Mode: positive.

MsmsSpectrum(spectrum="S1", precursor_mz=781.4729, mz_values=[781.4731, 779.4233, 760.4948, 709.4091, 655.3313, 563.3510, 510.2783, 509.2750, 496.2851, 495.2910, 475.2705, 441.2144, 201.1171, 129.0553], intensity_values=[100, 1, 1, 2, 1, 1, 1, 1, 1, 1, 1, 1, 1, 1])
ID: Best ion formula, uncertain: C40H70NaO13+. Another ion of the same compound would help confirm this. Estimated probability 0.71. Elutes at 519 s.
Peaks: 781.4731 C40H70NaO13+ (precursor); 709.4091 C36H62NaO12+ (C4H8O lost); 655.3313 C31H52NaO13+; 510.2783 C25H43NaO9+•; 495.2910 C25H44NaO8+; 441.2144 C22H33O9+; 129.0553 C6H9O3+

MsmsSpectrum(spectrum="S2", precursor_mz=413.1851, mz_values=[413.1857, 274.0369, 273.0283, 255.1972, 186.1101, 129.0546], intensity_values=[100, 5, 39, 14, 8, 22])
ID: Tentatively Isodecyl diphenyl phosphate, CC(C)CCCCCCCOP(=O)(Oc1ccccc1)Oc1ccccc1 (C22H31O4P, [M+Na]+). Elutes at 662 s.

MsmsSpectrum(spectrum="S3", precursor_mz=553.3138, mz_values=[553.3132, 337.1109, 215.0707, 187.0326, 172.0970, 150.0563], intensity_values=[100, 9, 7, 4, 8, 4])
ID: Composition C31H46NaO7+; not identified further. Another ion of the same compound would help confirm this. Elutes at 492 s.

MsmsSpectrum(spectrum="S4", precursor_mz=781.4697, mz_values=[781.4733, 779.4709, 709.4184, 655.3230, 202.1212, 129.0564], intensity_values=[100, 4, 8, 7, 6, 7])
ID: Best ion formula, uncertain: C40H70NaO13+. Another ion of the same compound would help confirm this. Elutes at 514 s.

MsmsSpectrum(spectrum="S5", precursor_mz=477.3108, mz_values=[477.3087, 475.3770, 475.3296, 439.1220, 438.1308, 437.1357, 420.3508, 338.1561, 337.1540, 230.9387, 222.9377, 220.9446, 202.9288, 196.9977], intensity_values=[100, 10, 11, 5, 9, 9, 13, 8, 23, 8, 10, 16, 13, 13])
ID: Composition C26H47NaO4P+; not identified further. This scan alone may not settle the call. Elutes at 631 s.

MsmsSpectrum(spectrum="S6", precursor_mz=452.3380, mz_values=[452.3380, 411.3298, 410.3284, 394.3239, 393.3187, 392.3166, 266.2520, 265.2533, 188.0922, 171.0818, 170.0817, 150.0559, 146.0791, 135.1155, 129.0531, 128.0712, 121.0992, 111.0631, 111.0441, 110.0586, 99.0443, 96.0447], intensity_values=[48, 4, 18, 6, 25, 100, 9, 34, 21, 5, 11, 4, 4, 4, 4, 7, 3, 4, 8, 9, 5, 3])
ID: Best ion formula, uncertain: C26H46NO5+. Estimated probability 0.90. Elutes at 578 s.
Peaks: 452.3380 C26H46NO5+ (precursor); 410.3284 C24H44NO4+ (C2H2O lost); 392.3166 C24H42NO3+ (C2H4O2 lost); 265.2533 C18H33O+; 188.0922 C8H14NO4+; 170.0817 C8H12NO3+; 128.0712 C6H10NO2+; 111.0441 C6H7O2+; 99.0443 C5H7O2+

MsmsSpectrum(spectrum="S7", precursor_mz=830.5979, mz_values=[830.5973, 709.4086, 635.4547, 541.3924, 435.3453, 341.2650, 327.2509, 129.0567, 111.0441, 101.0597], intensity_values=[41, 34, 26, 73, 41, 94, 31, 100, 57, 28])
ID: Best ion formula, uncertain: C45H84NO12+. This scan alone may not settle the call. Estimated probability 0.72. Elutes at 670 s.
Peaks: 830.5973 C45H84NO12+ (precursor); 541.3924 C27H57O10+; 435.3453 C27H47O4+; 327.2509 C19H35O4+; 111.0441 C6H7O2+; 101.0597 C5H9O2+

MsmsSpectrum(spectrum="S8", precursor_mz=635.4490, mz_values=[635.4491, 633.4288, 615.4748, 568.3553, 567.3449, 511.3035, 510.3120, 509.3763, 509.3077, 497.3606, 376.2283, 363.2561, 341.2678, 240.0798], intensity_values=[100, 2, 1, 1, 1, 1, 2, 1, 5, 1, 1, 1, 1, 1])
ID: Composition C35H64NaO8+; not identified further. This scan alone may not settle the call. Elutes at 660 s.

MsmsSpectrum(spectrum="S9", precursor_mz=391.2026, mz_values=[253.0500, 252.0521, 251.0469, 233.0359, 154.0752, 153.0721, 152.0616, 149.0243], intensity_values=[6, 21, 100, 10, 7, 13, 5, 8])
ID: [M+H]+ of C22H31O4P; probably Isodecyl diphenyl phosphate, CC(C)CCCCCCCOP(=O)(Oc1ccccc1)Oc1ccccc1 or a near isomer. Class: Organic phosphoric acids and derivatives. Estimated probability 0.77. Elutes at 511 s.
Ranked candidates for C22H31O4P [M+H]+: Isodecyl diphenyl phosphate, CC(C)CCCCCCCOP(=O)(Oc1ccccc1)Oc1ccccc1 44%; decyl diphenyl phosphate, CCCCCCCCCCOP(=O)(Oc1ccccc1)Oc1ccccc1 5%; not listed 51%
Peaks: 251.0469 C12H12O4P+; 233.0359 C12H10O3P+

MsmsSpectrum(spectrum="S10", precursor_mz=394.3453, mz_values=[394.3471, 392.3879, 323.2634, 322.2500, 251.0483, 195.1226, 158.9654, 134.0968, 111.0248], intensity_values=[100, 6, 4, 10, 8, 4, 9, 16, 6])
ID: Composition C28H44N+; not identified further. This scan alone may not settle the call. Elutes at 659 s.

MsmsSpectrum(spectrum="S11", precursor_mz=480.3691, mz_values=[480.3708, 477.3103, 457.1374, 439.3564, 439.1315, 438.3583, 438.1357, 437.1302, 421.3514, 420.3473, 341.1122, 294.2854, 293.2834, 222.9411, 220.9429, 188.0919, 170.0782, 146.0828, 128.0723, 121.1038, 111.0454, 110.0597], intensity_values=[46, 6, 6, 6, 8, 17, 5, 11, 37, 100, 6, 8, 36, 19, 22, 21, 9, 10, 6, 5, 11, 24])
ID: Precursor loses C2H2O to 438.3583, C2H4O2 to 420.3473. Elutes at 626 s.

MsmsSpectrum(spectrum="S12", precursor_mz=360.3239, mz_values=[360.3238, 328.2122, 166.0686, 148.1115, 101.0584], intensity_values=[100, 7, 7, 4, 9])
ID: Composition C22H43NNaO+; not identified further. Another ion of the same compound would help confirm this. Elutes at 606 s.

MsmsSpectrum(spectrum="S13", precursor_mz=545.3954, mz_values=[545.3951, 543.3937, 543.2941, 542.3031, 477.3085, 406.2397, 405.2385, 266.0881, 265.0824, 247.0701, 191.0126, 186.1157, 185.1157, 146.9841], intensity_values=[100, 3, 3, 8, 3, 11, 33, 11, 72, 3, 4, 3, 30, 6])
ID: Tentative formulas, best first: C28H59NaO6P+ 0.22. Elutes at 642 s.

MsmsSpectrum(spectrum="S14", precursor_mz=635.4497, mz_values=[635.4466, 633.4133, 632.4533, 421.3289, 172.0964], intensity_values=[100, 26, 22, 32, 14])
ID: Composition C35H64NaO8+; not identified further. This scan alone may not settle the call. Elutes at 650 s.

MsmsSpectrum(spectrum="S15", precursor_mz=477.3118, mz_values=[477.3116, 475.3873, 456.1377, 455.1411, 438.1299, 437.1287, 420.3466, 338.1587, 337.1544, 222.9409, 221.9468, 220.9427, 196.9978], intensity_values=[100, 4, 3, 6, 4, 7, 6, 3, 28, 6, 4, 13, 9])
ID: Likely formula C26H47O4P ([M+Na]+, ion C26H47NaO4P+). Elutes at 633 s.

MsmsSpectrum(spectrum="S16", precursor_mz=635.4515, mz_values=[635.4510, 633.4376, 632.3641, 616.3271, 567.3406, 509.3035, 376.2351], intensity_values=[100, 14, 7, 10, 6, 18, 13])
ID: Best ion formula, uncertain: C35H64NaO8+. This scan alone may not settle the call. Elutes at 653 s.

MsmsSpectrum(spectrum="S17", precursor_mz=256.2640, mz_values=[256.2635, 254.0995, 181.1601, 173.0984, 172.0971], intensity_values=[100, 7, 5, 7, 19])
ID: Best ion formula, uncertain: C16H34NO+. Elutes at 554 s.

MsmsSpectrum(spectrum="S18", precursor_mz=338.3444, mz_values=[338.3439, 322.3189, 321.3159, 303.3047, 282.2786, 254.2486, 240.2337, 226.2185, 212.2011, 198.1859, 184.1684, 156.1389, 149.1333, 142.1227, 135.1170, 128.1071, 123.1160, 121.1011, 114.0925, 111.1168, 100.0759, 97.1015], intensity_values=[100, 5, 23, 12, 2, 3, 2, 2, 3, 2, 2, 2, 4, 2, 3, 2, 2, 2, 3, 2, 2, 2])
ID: Best ion formula, uncertain: C22H44NO+. This scan alone may not settle the call. Estimated probability 0.90. Elutes at 604 s.
Peaks: 338.3439 C22H44NO+ (precursor); 321.3159 C22H41O+ (NH3 lost); 303.3047 C22H39+ (H2O + NH3 lost); 282.2786 C18H36NO+ (C4H8 lost); 254.2486 C16H32NO+ (C6H12 lost); 240.2337 C15H30NO+ (C7H14 lost); 212.2011 C13H26NO+; 198.1859 C12H24NO+; 184.1684 C11H22NO+; 156.1389 C9H18NO+; 149.1333 C11H17+; 142.1227 C8H16NO+; 135.1170 C10H15+; 128.1071 C7H14NO+; 123.1160 C9H15+; 121.1011 C9H13+; 111.1168 C8H15+; 100.0759 C5H10NO+; 97.1015 C7H13+

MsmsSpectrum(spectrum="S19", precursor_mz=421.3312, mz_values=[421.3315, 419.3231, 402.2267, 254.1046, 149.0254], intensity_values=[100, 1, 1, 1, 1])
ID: Best ion formula, uncertain: C26H45O4+. Elutes at 639 s.

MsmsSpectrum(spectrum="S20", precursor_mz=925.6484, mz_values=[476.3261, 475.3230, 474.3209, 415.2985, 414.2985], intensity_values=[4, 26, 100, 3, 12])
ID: Best ion formula, uncertain: C52H90N2NaO10+. Estimated probability 0.75. Elutes at 578 s.

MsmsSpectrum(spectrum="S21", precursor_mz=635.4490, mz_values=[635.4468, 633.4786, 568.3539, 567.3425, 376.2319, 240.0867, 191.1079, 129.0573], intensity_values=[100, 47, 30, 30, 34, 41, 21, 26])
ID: Best ion formula, uncertain: C35H64NaO8+. This scan alone may not settle the call. Much of the strong signal is not assigned to this ion. Elutes at 649 s.

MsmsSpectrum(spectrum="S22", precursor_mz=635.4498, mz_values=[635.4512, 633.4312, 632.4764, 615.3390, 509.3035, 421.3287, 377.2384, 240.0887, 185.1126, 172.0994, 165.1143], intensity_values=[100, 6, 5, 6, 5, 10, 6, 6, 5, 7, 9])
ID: Composition C35H64NaO8+; not identified further. This scan alone may not settle the call. Elutes at 654 s.

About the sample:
Organism or sample type: Cyanobacteria
MS platform: maXis
Study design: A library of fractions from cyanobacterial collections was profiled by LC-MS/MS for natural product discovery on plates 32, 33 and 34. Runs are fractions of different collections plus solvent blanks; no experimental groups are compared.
Dataset: Cyanobacteria Plate 32 33 34
MassIVE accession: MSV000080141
